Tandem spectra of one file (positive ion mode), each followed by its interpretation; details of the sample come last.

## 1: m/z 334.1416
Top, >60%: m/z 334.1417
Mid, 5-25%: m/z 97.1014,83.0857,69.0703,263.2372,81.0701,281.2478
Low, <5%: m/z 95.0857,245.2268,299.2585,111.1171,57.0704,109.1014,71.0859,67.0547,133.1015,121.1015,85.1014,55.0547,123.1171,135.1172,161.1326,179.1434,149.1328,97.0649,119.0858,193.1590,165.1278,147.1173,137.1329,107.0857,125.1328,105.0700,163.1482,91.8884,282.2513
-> Small ions: 111.1171 C8H15+, 109.1014 C8H13+, 97.1014 C7H13+, 95.0857 C7H11+, 83.0857 C6H11+, 81.0701 C6H9+, 69.0703 C5H9+, 57.0704 C4H9+. Formula: undetermined. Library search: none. RT = 5.0 min

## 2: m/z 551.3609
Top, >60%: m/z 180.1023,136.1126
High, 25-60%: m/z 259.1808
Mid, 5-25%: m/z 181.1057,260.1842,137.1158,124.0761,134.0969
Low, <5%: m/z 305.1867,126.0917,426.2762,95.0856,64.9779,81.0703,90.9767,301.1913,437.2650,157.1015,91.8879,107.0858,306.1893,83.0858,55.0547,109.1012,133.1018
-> Small ions: 136.1126 C9H14N+, 134.0969 C9H12N+, 124.0761 C7H10NO+. Formula: undetermined. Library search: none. RT = 4.9 min

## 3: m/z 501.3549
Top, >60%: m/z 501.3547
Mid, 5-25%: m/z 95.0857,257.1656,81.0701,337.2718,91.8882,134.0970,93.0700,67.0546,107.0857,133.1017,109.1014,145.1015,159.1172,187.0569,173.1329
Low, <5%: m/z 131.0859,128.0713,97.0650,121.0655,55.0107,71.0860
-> Small ions: 134.0970 C9H12N+, 133.1017 C10H13+, 109.1014 C8H13+, 107.0857 C8H11+, 95.0857 C7H11+, 93.0700 C7H9+, 81.0701 C6H9+, 67.0546 C5H7+. Formula candidates: C26H49N2O7+, score 0.09. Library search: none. RT = 4.9 min

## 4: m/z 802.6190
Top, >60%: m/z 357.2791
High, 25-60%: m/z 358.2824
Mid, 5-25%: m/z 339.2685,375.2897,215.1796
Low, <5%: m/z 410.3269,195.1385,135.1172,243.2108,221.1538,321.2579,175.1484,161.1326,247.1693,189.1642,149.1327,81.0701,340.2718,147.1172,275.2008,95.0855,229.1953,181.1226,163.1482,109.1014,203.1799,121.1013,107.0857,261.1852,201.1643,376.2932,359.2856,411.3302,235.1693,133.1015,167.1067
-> Tentative composition C48H84NO8+. This ion alone may not settle the call. Confidence 0.90. RT = 4.9 min

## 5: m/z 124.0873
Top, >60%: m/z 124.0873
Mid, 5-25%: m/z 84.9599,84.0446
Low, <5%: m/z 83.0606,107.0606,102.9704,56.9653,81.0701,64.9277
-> Losses from the precursor: NH3 to 107.0606. Main product ions: 107.0606 C6H7N2+, 83.0606 C4H7N2+. Tentative composition C6H10N3+. RT = 4.9 min

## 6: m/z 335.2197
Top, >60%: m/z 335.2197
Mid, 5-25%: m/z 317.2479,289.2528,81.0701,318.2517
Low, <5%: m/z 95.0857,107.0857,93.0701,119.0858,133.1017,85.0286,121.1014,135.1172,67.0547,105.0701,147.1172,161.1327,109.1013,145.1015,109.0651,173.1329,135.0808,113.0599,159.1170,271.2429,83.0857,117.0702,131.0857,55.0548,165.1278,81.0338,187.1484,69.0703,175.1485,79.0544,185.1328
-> Assigned ions: 133.1017 C10H13+, 119.0858 C9H11+, 107.0857 C8H11+, 95.0857 C7H11+, 93.0701 C7H9+, 81.0701 C6H9+. Ion C18H32NaO4+, likely [M+Na]+ of C18H32O4; structure open. Confidence 0.72. RT = 4.9 min

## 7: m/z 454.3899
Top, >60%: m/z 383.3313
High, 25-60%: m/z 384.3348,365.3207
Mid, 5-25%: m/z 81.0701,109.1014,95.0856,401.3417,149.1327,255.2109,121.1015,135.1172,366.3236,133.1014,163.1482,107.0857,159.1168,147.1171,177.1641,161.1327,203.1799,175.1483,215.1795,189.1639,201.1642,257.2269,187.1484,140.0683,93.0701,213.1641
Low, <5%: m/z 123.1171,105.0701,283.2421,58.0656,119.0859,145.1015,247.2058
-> Fragment formulas: 383.3313 C27H43O+, 365.3207 C27H41+, 81.0701 C6H9+. Likely 5beta-cholestane-3alpha,7alpha,12alpha,26-tetrol, CC(CO)CCCC(C)C1CCC2C3C(O)CC4CC(O)CCC4(C)C3CC(O)C12C or a close isomer (C27H48O4, [M+NH4]+). Likely class: Steroids and steroid derivatives. Confidence 0.87. RT = 5.0 min.
Candidates for C27H48O4 [M+NH4]+, with the chance of each: Cholestane-3,7,12,25-tetrol, CC(CCCC(C)(C)O)C1CCC2C3C(O)CC4CC(O)CCC4(C)C3CC(O)C12C: 11%; 5beta-cholestane-3alpha,7alpha,12alpha,26-tetrol, CC(CO)CCCC(C)C1CCC2C3C(O)CC4CC(O)CCC4(C)C3CC(O)C12C: 8%; 5beta-cholestane-3alpha,7alpha,12alpha,24-tetrol, CC(C)C(O)CCC(C)C1CCC2C3C(O)CC4CC(O)CCC4(C)C3CC(O)C12C: 5%; 5beta-Cholestane-3alpha,7alpha,12alpha,23-tetrol, CC(C)CC(O)CC(C)C1CCC2C3C(O)CC4CC(O)CCC4(C)C3CC(O)C12C: 3%; not listed: 73%

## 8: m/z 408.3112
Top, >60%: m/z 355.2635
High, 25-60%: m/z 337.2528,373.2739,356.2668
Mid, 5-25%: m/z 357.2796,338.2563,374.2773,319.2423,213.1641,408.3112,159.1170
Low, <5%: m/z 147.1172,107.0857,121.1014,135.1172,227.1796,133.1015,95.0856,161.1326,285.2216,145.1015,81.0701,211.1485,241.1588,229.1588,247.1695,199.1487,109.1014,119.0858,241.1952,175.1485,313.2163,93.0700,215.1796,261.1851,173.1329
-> Losses from the precursor: H2O + NH3 to 373.2739. Peaks explained: 373.2739 C24H37O3+, 355.2635 C24H35O2+, 337.2528 C24H33O+, 319.2423 C24H31+, 213.1641 C16H21+, 159.1170 C12H15+. Tentatively 7alpha-hydroxy-3-oxo-5beta-cholan-24-oate, CC(CCC(=O)O)C1CCC2C3C(O)CC4CC(=O)CCC4(C)C3CCC12C or a related isomer (C24H38O4, [M+NH4]+). Confidence 0.69. RT = 5.0 min.
Candidates for C24H38O4 [M+NH4]+, with the chance of each: 7alpha-hydroxy-3-oxo-5beta-cholan-24-oate, CC(CCC(=O)O)C1CCC2C3C(O)CC4CC(=O)CCC4(C)C3CCC12C: 42%; 12alpha-hydroxy-3-oxo-5beta-cholan-24-oate, CC(CCC(=O)O)C1CCC2C3CCC4CC(=O)CCC4(C)C3CC(O)C12C: 24%; 3beta-Hydroxy-11-oxo-5beta-cholan-24-oic Acid, CC(CCC(=O)O)C1CCC2C3CCC4CC(O)CCC4(C)C3C(=O)CC12C: 6%; CC(CCC(=O)O)C1CCC2C3CC(=O)C4CC(O)CCC4(C)C3CCC12C: 5%; not listed: 23%

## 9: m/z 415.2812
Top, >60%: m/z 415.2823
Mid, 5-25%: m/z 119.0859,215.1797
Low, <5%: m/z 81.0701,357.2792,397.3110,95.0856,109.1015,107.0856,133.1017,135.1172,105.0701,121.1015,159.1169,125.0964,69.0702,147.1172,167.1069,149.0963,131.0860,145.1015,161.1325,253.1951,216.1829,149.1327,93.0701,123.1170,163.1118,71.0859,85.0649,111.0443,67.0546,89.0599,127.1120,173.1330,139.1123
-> Fragments: 215.1797 C16H23+, 119.0859 C9H11+, 81.0701 C6H9+. Tentative composition C24H40NaO4+. Confidence 0.76. RT = 4.9 min.
Candidates for C24H40O4 [M+Na]+, with the chance of each: Deoxycholic acid, CC(CCC(=O)O)C1CCC2C3CCC4CC(O)CCC4(C)C3CC(O)C12C: 10%; ChenoDeoxyCholic acid, CC(CCC(=O)O)C1CCC2C3C(O)CC4CC(O)CCC4(C)C3CCC12C: 10%; Hyodeoxycholic acid, CC(CCC(=O)O)C1CCC2C3CC(O)C4CC(O)CCC4(C)C3CCC12C: 5%; CC(CCC(=O)O)C1CCC2C3CCC4CC(O)CCC4(C)C3C(O)CC12C: 4%; Isodeoxycholic acid, CC(CCC(=O)O)C1CCC2C3C(O)CC4CCCCC4(C)C3CC(O)C12C: 3%; not listed: 68%

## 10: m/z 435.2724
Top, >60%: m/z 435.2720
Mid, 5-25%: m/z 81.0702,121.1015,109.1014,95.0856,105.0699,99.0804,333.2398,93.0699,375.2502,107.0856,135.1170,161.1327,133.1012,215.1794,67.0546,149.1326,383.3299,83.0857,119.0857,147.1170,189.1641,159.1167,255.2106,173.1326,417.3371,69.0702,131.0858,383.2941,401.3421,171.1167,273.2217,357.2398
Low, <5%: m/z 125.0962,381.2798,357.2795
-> Ion C23H40NaO6+, likely [M+Na]+ of C23H40O6; structure open. This scan alone may not settle the call. Confidence 0.91. RT = 4.9 min

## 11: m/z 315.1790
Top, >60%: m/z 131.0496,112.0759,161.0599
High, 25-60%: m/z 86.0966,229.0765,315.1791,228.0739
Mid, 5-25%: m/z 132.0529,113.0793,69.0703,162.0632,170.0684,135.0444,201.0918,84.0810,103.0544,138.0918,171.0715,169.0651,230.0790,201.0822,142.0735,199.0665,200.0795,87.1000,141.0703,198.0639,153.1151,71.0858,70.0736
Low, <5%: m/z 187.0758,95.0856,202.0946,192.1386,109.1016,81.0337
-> Tentative composition C19H24NO3+. What was isolated is the M+1 isotope of that ion. Confidence 0.51. RT = 5.0 min

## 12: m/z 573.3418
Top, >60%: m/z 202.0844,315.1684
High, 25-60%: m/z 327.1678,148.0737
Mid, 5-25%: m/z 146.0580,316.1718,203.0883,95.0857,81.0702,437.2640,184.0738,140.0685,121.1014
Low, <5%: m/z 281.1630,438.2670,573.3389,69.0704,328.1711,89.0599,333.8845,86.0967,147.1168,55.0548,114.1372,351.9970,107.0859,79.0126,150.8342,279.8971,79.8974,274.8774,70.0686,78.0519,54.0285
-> Small ions: 121.1014 C9H13+, 95.0857 C7H11+, 81.0702 C6H9+. Formula: undetermined. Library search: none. RT = 4.9 min

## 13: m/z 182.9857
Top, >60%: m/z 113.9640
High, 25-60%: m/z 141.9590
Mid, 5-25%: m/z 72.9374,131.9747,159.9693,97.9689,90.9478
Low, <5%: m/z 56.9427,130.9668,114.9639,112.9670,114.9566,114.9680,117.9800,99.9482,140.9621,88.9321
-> Likely inorganic or metal-containing ion. Confidence 0.80. RT = 4.9 min

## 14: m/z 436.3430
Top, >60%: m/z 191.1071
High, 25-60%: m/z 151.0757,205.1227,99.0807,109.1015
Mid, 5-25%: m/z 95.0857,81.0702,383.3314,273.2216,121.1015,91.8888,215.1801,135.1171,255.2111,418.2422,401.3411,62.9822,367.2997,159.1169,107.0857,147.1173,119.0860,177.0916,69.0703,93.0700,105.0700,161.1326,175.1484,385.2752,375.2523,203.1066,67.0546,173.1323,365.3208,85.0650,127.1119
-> Ion C26H46NO4+, likely [M+NH4]+ of C26H42O4; structure open. Confidence 0.71. RT = 5.0 min

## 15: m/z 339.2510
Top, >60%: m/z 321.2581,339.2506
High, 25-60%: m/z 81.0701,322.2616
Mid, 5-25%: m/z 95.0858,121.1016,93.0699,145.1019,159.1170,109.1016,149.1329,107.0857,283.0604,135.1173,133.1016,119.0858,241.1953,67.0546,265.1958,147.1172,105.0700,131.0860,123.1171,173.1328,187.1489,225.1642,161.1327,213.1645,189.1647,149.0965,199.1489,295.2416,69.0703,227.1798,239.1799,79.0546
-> Ion formula C18H36NaO4+; adduct and structure open. This ion alone may not settle the call. Confidence 0.98. RT = 4.9 min

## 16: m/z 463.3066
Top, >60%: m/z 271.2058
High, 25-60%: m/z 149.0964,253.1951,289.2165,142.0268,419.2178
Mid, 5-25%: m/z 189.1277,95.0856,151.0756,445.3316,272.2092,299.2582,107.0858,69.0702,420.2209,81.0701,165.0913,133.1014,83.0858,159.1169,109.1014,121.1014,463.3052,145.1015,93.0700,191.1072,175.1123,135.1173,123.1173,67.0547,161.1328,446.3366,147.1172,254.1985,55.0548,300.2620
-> Peaks explained: 271.2058 C19H27O+, 253.1951 C19H25+, 149.0964 C10H13O+. Ion C27H43O6+, likely [M+H]+ of C27H42O6; structure open. Confidence 0.90. RT = 4.9 min

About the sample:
Sample origin: Homo sapiens
Acquired on: Q Exactive
Sample: material form: lyophilized; extract: methanol-water (1:1); material: feces; method: Q Exactive, C18 reverse phase, positive mode; treatment: vegan diet
Dataset: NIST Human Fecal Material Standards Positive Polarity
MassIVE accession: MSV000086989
